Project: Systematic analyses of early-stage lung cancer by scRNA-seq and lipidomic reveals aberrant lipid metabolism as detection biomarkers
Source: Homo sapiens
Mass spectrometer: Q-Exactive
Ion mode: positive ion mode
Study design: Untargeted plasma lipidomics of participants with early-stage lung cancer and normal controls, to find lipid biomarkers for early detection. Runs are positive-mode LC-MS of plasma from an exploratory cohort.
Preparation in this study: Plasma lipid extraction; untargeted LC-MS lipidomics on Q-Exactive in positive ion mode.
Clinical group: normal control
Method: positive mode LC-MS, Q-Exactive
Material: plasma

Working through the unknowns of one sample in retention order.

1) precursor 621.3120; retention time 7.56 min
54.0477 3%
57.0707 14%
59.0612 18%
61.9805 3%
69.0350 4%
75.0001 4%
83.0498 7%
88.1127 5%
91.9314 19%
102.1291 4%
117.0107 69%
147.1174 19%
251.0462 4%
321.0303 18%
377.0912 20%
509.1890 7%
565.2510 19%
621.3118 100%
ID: Tentative composition C33H51O7P2+. A better scan would help confirm this.
Ranked candidates for C33H50O7P2 [M+H]+: CC(C)(C)c1ccc(OP2OCC3(CO2)COP(=O)(Oc2ccc(C(C)(C)C)cc2C(C)(C)C)OC3)c(C(C)(C)C)c1 (0.24) | CC(C)(C)c1ccc(OP2(=O)OCC3(CO2)COP(=O)(c2ccc(C(C)(C)C)cc2C(C)(C)C)OC3)c(C(C)(C)C)c1 (in silico) (0.03) | not listed (0.73)
Peak formulas, by exact mass: m/z 57.0707 C4H9+ | m/z 69.0350 C4H5O+ | m/z 83.0498 C5H7O+ | m/z 147.1174 C11H15+ | m/z 251.0462 C5H17O7P2+ | m/z 321.0303 C11H15O7P2+ | m/z 377.0912 C15H23O7P2+ | m/z 509.1890 C25H35O7P2+ | m/z 565.2510 C29H43O7P2+ | m/z 621.3118 C33H51O7P2+ (precursor)

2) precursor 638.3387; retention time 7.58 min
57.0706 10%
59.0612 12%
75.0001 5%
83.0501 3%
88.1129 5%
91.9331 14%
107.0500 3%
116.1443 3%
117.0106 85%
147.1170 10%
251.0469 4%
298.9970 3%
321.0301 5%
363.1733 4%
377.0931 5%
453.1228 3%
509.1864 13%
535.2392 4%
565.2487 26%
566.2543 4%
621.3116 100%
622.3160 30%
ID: Tentative composition C33H54NO7P2+. Another ion of the same compound would help confirm this.
Peak formulas, by exact mass: m/z 57.0706 C4H9+ | m/z 147.1170 C11H15+ | m/z 321.0301 C11H15O7P2+ | m/z 377.0931 C15H23O7P2+ | m/z 509.1864 C25H35O7P2+ | m/z 535.2392 C28H41O6P2+ | m/z 565.2487 C29H43O7P2+ | m/z 621.3116 C33H51O7P2+

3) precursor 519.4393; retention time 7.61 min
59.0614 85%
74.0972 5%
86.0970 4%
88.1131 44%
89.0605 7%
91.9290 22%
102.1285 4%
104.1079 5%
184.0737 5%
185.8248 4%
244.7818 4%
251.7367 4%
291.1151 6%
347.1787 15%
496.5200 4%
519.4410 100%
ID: Ion formula C31H60NaO4+; adduct and structure open. Another ion of the same compound would help confirm this. Some main peaks are unassigned, so the spectrum may be mixed.
